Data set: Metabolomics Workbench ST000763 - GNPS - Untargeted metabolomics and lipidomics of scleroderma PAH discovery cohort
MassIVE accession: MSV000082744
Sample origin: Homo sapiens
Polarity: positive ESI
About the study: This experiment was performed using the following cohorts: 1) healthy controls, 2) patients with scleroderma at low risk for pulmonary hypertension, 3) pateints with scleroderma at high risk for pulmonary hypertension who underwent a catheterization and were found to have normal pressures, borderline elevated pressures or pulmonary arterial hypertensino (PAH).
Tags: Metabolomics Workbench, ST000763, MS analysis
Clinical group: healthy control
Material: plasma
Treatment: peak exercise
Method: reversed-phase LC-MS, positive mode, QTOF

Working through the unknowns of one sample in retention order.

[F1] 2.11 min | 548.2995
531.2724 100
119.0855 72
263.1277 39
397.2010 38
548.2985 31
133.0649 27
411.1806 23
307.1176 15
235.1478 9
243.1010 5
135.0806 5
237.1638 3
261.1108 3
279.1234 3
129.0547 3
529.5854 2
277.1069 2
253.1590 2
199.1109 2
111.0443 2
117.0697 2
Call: Ion C33H42NO6+, likely [M+NH4]+ of C33H38O6; structure open. Estimated probability 0.89.
Fragment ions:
- 548.2985: precursor
- 531.2724: C33H39O6+
- 411.1806: C24H27O6+
- 397.2010: C24H29O5+
- 307.1176: C16H19O6+
- 263.1277: C15H19O4+
- 243.1010: C15H15O3+
- 235.1478: C18H19+
- 135.0806: C9H11O+
- 133.0649: C9H9O+
- 119.0855: C9H11+

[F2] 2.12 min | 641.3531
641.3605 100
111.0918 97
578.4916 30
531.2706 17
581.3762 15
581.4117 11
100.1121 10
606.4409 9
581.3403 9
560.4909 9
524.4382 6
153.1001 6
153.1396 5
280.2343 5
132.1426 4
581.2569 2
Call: Fragments with one fitting formula: 111.0918 C6H11N2+, 100.1121 C6H14N+. No formula scored well. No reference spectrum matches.

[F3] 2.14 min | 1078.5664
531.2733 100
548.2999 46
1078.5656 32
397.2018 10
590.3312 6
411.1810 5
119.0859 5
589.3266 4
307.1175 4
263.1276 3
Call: Best ion formula, uncertain: C66H80NO12+. This ion alone may not settle the call. Much of the strong signal is not assigned to this ion.

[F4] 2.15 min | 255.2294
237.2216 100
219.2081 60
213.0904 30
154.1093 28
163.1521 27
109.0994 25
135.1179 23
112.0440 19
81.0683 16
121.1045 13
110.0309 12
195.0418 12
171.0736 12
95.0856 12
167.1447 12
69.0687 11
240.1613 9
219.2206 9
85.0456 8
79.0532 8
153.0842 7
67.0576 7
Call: Precursor loses 2 H2O to 219.2081. No formula scored well. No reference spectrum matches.

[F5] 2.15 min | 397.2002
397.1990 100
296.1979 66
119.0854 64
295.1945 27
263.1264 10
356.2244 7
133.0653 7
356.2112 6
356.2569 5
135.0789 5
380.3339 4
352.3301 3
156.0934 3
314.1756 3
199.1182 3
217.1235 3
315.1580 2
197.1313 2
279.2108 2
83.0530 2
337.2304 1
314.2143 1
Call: Best ion formula, uncertain: C24H29O5+.

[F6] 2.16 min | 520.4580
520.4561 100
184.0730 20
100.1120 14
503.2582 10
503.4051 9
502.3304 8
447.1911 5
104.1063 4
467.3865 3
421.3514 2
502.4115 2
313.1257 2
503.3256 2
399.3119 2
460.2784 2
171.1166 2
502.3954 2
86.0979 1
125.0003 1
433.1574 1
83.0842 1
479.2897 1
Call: Fragments with one fitting formula: 171.1166 C13H15+, 104.1063 C5H14NO+, 100.1120 C6H14N+. Possible markers: 104.1063 (choline). No formula scored well. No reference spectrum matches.

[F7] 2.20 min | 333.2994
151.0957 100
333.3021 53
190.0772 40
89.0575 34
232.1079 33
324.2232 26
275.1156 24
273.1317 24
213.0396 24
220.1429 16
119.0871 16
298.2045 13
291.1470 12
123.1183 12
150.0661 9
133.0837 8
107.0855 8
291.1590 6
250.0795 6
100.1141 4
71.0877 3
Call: Ion C19H41O4+, likely [M+H]+ of C19H40O4; structure open.

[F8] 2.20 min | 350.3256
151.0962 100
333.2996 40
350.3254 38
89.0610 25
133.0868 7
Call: Tentatively 2-[2-(2-tridecoxyethoxy)ethoxy]ethanol, CCCCCCCCCCCCCOCCOCCOCCO or a related isomer (C19H40O4, [M+NH4]+). Estimated probability 0.51.
Candidates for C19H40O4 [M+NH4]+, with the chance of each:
- 2-[2-(2-tridecoxyethoxy)ethoxy]ethanol, CCCCCCCCCCCCCOCCOCCOCCO (0.51)
- other (0.49)
Fragment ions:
- 350.3254: precursor
- 333.2996: C19H41O4+
- 151.0962: C6H15O4+

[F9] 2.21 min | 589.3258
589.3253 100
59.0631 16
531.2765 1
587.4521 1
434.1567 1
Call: Best ion formula, uncertain: C35H45N2O6+. This ion alone may not settle the call.

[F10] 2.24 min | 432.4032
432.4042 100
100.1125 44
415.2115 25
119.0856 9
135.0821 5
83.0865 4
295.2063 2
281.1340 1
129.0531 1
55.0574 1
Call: Fragments with one fitting formula: 119.0856 C9H11+, 100.1125 C6H14N+. No formula scored well. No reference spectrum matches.

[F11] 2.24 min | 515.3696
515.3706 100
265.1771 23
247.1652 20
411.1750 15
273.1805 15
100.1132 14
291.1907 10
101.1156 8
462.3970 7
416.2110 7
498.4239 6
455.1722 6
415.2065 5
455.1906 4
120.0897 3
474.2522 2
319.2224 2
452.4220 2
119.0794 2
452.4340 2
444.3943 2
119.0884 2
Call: Best ion formula, uncertain: C30H52NaO5+.

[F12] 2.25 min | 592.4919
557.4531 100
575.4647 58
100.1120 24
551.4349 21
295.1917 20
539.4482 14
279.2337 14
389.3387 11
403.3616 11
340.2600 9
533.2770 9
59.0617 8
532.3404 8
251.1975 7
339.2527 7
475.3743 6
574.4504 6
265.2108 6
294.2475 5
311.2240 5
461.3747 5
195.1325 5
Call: Best ion formula, uncertain: C36H66NO5+. Estimated probability 0.66.
Fragment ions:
- 575.4647: C36H63O5+
- 557.4531: C36H61O4+
- 539.4482: C36H59O3+
- 461.3747: C33H49O+
- 389.3387: C26H45O2+
- 339.2527: C20H35O4+
- 295.1917: C17H27O4+

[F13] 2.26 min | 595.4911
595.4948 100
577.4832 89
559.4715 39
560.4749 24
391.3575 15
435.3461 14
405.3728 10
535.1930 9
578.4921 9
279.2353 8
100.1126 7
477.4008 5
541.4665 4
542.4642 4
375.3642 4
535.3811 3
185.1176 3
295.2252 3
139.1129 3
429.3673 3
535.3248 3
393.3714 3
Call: Ion C36H67O6+, likely [M+H]+ of C36H66O6; structure open. Estimated probability 0.85.
Fragment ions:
- 595.4948: precursor
- 577.4832: C36H65O5+
- 559.4715: C36H63O4+
- 435.3461: C27H47O4+
- 405.3728: C27H49O2+
- 391.3575: C26H47O2+

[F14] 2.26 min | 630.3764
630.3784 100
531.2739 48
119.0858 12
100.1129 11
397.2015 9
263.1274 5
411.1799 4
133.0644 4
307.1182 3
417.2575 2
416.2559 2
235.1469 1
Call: Fragments with one fitting formula: 119.0858 C9H11+, 100.1129 C6H14N+. No formula scored well. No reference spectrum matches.

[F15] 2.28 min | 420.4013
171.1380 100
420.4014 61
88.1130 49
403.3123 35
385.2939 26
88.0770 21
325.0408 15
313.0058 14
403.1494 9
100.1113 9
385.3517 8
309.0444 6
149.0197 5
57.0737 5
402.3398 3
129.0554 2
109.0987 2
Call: Fragments with one fitting formula: 100.1113 C6H14N+, 88.1130 C5H14N+. No formula scored well. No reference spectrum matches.
